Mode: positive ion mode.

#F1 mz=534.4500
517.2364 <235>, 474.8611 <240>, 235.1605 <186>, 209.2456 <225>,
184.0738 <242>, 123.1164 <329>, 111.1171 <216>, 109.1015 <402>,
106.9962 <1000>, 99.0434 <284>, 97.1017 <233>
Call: Low-mass fragments fit 123.1164 C9H15+, 111.1171 C8H15+, 109.1015 C8H13+, 97.1017 C7H13+. Eluted at 48.6 min.

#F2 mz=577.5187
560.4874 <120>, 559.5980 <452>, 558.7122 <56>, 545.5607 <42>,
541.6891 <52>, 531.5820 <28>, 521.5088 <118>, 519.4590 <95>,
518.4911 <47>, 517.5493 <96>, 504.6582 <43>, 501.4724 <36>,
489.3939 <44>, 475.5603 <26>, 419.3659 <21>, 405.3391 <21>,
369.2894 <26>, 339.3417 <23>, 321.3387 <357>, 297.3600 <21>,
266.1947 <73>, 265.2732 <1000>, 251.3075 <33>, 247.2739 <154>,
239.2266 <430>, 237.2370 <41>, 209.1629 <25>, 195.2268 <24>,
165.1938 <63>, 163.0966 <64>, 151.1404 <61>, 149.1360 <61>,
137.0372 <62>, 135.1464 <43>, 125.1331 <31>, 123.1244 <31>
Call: Ion formula C37H69O4+; adduct and structure open. This scan alone may not settle the call. Eluted at 48.7 min.

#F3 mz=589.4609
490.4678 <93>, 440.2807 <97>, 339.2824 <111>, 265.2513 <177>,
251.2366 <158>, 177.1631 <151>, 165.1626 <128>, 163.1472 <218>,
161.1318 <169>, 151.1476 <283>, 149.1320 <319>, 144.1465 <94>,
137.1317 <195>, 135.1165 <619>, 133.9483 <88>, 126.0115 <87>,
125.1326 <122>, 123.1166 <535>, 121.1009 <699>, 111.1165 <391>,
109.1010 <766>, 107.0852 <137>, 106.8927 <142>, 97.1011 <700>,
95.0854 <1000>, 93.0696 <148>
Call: Formula candidates: C40H61O3+ (score 0.42, explains 97%); C33H66O6P+ (score 0.13, explains 97%). Low-mass fragments fit 163.1472 C12H19+, 161.1318 C12H17+, 151.1476 C11H19+, 149.1320 C11H17+, 137.1317 C10H17+, 135.1165 C10H15+, 125.1326 C9H17+, 123.1166 C9H15+, 121.1009 C9H13+, 111.1165 C8H15+, 109.1010 C8H13+, 107.0852 C8H11+, 97.1011 C7H13+, 95.0854 C7H11+, 93.0696 C7H9+. Eluted at 48.8 min.

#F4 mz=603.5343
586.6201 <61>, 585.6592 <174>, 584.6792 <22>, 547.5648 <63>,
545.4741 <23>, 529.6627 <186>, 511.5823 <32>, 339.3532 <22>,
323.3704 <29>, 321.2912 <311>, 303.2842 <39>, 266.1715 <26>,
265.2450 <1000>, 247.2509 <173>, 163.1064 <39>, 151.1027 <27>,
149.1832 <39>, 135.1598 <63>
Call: Ion formula C39H71O4+; adduct and structure open. This scan alone may not settle the call. Eluted at 49.6 min.

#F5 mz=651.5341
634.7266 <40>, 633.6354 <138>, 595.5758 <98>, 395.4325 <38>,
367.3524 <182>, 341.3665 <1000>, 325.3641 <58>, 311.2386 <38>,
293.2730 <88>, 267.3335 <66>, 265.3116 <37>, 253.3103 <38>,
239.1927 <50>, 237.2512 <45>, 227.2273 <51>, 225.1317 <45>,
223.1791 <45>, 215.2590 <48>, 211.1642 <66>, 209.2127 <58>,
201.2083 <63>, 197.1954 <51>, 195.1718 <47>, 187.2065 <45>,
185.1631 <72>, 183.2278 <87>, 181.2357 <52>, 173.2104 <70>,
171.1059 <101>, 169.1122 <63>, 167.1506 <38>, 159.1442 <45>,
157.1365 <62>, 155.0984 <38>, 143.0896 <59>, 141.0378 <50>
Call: Ion formula C43H71O4+; adduct and structure open. This scan alone may not settle the call. Much of the strong signal is not assigned to this ion. Eluted at 49.6 min.

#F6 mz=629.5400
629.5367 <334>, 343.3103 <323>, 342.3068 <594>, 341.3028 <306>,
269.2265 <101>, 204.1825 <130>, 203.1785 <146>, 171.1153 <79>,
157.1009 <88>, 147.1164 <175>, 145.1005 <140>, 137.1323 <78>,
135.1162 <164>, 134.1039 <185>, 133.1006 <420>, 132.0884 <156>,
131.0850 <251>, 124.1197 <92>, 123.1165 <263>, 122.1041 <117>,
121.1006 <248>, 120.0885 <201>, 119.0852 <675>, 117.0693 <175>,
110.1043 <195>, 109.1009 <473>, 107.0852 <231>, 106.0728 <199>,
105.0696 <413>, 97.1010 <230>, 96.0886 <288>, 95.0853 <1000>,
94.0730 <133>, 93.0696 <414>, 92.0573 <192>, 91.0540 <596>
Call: Low-mass fragments fit 157.1009 C12H13+, 147.1164 C11H15+, 145.1005 C11H13+, 137.1323 C10H17+, 135.1162 C10H15+, 133.1006 C10H13+, 131.0850 C10H11+, 123.1165 C9H15+, 121.1006 C9H13+, 119.0852 C9H11+, 117.0693 C9H9+, 109.1009 C8H13+, 107.0852 C8H11+, 105.0696 C8H9+, 97.1010 C7H13+, 95.0853 C7H11+, 93.0696 C7H9+, 91.0540 C7H7+. Often a marker: 91.0540 (benzyl or tropylium); isomers are possible. Eluted at 50.2 min.

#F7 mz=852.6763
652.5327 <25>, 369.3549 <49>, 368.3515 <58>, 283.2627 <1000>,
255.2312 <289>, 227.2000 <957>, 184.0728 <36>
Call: Best ion formula, uncertain: C46H94NO12+. Eluted at 50.5 min.
Assigned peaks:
- m/z 227.2000 C14H27O2+
- m/z 255.2312 C16H31O2+
- m/z 283.2627 C18H35O2+
- m/z 368.3515 C23H46NO2+
Candidates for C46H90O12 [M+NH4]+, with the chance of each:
- CCCCCCCCCCCCCCCC(=O)OCCOCCOCCOCCOCCOCCOCCOCCOCCOC(=O)CCCCCCCCCCC 0.45
- not listed 0.55

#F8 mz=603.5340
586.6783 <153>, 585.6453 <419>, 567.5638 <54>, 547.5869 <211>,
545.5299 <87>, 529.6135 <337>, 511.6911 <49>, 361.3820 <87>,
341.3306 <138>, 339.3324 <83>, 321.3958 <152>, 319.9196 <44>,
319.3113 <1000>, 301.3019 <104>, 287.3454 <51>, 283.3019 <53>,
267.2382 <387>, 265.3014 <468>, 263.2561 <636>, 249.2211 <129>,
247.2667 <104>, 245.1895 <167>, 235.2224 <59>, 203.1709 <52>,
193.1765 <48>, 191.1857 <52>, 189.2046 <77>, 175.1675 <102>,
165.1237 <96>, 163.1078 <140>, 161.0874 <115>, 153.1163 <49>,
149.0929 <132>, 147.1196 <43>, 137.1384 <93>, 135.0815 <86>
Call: Best ion formula, uncertain: C39H71O4+. Eluted at 50.6 min.

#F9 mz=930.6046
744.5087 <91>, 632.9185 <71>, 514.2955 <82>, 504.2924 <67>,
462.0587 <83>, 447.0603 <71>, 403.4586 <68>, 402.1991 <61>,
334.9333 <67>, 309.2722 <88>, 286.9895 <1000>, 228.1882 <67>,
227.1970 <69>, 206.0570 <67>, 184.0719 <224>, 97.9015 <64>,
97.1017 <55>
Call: Best ion formula, uncertain: C49H89NO13P+. Another ion of the same compound would help confirm this. Eluted at 50.6 min.
Assigned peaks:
- m/z 97.1017 C7H13+
- m/z 184.0719 C5H15NO4P+
- m/z 206.0570 C7H13NO4P+

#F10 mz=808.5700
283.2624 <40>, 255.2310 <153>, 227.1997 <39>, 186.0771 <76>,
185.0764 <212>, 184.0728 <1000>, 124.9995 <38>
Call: [M+H]+ of C42H82NO11P; a weak lead is CCCCCCCCCCCCCCCC(=O)OCC(COP(=O)([O-])OCC[N+](C)(C)C)OC(=O)CCCCCCCC1OOC(CCCCCCCC)O1 or something close to it. Likely class: Glycerophospholipids. Eluted at 51.0 min.
Assigned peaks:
- m/z 184.0728 C5H15NO4P+
- m/z 255.2310 C16H31O2+
- m/z 283.2624 C18H35O2+

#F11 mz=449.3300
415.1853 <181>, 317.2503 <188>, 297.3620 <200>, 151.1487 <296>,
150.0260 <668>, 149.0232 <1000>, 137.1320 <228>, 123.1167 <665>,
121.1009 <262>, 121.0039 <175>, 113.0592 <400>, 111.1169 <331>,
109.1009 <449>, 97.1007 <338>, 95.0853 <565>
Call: Low-mass fragments fit 151.1487 C11H19+, 137.1320 C10H17+, 123.1167 C9H15+, 121.1009 C9H13+, 111.1169 C8H15+, 109.1009 C8H13+, 97.1007 C7H13+, 95.0853 C7H11+. Eluted at 51.1 min.

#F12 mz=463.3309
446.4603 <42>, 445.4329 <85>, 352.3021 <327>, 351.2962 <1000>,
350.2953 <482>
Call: Ion formula C30H43N2O2+; adduct and structure open. This scan alone may not settle the call. Eluted at 51.2 min.

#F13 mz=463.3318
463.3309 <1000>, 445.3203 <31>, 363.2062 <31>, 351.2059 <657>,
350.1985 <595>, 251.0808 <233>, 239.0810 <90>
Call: [M+H]+ of C30H42N2O2; a weak lead is 1,4-bis(octylamino)anthracene-9,10-dione, CCCCCCCCNc1ccc(NCCCCCCCC)c2c1C(=O)c1ccccc1C2=O or something close to it. Eluted at 51.2 min.
Assigned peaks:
- m/z 239.0810 C14H11N2O2+
- m/z 251.0808 C15H11N2O2+
- m/z 350.1985 C22H26N2O2+•
- m/z 351.2059 C22H27N2O2+
- m/z 363.2062 C23H27N2O2+
- m/z 445.3203 C30H41N2O+
- m/z 463.3309 C30H43N2O2+ (precursor)
Candidates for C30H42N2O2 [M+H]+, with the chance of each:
- 1,4-bis(octylamino)anthracene-9,10-dione, CCCCCCCCNc1ccc(NCCCCCCCC)c2c1C(=O)c1ccccc1C2=O 0.20
- 1,4-bis(2-ethylhexylamino)anthracene-9,10-dione, CCCCC(CC)CNc1ccc(NCC(CC)CCCC)c2c1C(=O)c1ccccc1C2=O 0.20
- not listed 0.60

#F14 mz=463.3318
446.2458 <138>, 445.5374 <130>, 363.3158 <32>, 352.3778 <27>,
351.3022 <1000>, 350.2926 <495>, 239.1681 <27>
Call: [M+H]+ of C30H42N2O2; a weak lead is 1,4-bis(octylamino)anthracene-9,10-dione, CCCCCCCCNc1ccc(NCCCCCCCC)c2c1C(=O)c1ccccc1C2=O or something close to it. This scan alone may not settle the call. Eluted at 51.2 min.
Assigned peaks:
- m/z 350.2926 C21H38N2O2+•
- m/z 351.3022 C26H39+
Candidates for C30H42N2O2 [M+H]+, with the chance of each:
- 1,4-bis(octylamino)anthracene-9,10-dione, CCCCCCCCNc1ccc(NCCCCCCCC)c2c1C(=O)c1ccccc1C2=O 0.23
- 1,4-bis(2-ethylhexylamino)anthracene-9,10-dione, CCCCC(CC)CNc1ccc(NCC(CC)CCCC)c2c1C(=O)c1ccccc1C2=O 0.23
- not listed 0.54

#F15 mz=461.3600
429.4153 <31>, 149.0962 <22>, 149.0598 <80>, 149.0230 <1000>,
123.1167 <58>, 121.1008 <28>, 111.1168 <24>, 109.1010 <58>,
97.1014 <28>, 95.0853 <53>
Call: Ion C29H49O4+, likely [M+H]+ of C29H48O4; structure open. Eluted at 51.2 min.
Assigned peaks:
- m/z 95.0853 C7H11+
- m/z 109.1010 C8H13+
- m/z 123.1167 C9H15+
- m/z 149.0230 C8H5O3+
- m/z 149.0598 C9H9O2+
Candidates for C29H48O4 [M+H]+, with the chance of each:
- 1-O-decyl 2-O-undecyl benzene-1,2-dicarboxylate, CCCCCCCCCCCOC(=O)c1ccccc1C(=O)OCCCCCCCCCC 0.19
- 2-henicosoxycarbonylbenzoic acid, CCCCCCCCCCCCCCCCCCCCCOC(=O)c1ccccc1C(=O)O 0.07
- 1-O-decyl 2-O-(9-methyldecyl) benzene-1,2-dicarboxylate, CCCCCCCCCCOC(=O)c1ccccc1C(=O)OCCCCCCCCC(C)C 0.03
- not listed 0.71

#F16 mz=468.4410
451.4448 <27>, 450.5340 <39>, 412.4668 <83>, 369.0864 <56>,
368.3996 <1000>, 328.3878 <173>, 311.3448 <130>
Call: Ion formula C29H58NO3+; adduct and structure open. Likely class: Fatty Acyls. This scan alone may not settle the call. Eluted at 51.3 min.

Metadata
Species: Homo sapiens
Mass spectrometer: LTQ Orbitrap Velos
Preparation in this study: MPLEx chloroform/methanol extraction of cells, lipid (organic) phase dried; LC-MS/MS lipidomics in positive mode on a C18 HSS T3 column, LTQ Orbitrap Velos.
Sample: method: lipidomics LC-MS/MS, HSST3 column, positive mode; time: 0 h; treatment: icMERS-CoV infection; material: primary lung fibroblasts
Title: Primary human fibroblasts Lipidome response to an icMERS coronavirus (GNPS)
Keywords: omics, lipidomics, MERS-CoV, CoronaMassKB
